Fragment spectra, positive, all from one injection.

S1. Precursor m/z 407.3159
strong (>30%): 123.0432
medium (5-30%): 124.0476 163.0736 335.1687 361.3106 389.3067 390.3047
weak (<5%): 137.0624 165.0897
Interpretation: Ion formula probably C25H43O4+. The call may need more than this one scan. Retention 8.1 min.
Peaks:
m/z 123.0432 C7H7O2+
m/z 361.3106 C24H41O2+ (CH2O2 lost)

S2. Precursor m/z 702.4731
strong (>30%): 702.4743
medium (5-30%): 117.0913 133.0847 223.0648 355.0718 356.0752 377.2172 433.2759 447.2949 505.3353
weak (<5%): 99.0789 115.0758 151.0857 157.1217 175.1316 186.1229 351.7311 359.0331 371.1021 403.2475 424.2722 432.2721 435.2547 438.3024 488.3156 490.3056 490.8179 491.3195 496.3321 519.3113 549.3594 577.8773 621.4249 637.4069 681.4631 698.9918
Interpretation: Low-mass fragments fit 117.0913 C6H13O2+, 115.0758 C6H11O2+. No confident formula. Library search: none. Retention 10.8 min.

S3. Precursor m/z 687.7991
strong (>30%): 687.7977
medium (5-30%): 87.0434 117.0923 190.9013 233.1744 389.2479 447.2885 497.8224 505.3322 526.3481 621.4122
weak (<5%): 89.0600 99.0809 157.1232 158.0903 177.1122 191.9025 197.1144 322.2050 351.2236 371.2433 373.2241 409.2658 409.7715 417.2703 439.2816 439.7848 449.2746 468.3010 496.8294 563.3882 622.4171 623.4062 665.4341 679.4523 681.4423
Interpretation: Low-mass fragments fit 99.0809 C6H11O+, 89.0600 C4H9O2+, 87.0434 C4H7O2+. Often a marker: 89.0600 (polyethylene glycol unit); isomers are possible. No confident formula. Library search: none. Retention 10.9 min.

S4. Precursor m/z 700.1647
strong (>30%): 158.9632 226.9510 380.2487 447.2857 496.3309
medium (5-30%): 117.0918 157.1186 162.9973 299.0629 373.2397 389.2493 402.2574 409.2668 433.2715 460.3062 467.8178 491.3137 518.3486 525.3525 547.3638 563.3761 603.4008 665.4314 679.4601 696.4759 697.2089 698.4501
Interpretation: Tentative formulas, best first: C34H39BrF3KNO4+ (52% of fragment height). The first would be C34H39BrF3NO4 as [M+K]+. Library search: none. Retention 12.2 min.

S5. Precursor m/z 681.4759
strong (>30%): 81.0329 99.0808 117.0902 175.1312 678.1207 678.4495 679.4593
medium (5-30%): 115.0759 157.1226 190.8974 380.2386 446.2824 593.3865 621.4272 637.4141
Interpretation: Low-mass fragments fit 157.1226 C9H17O2+, 115.0759 C6H11O2+, 99.0808 C6H11O+. No confident formula. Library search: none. Retention 10.5 min.

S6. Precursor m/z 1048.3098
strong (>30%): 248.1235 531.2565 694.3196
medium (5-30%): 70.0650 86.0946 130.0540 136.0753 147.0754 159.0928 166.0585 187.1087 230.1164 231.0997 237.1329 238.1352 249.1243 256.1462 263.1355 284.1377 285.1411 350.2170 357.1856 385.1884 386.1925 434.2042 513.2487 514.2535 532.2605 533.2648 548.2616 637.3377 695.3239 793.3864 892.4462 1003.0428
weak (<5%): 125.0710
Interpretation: Low-mass fragments fit 147.0754 C5H11N2O3+, 70.0650 C4H8N+. No confident formula. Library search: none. Retention 5.0 min.

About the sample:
Source: Rattus norvegicus
Acquired on: impact
Method: C18 reversed-phase UHPLC, positive mode, Bruker maXis Impact
Material: cecal content
Keywords: GNPS, Metabolomics
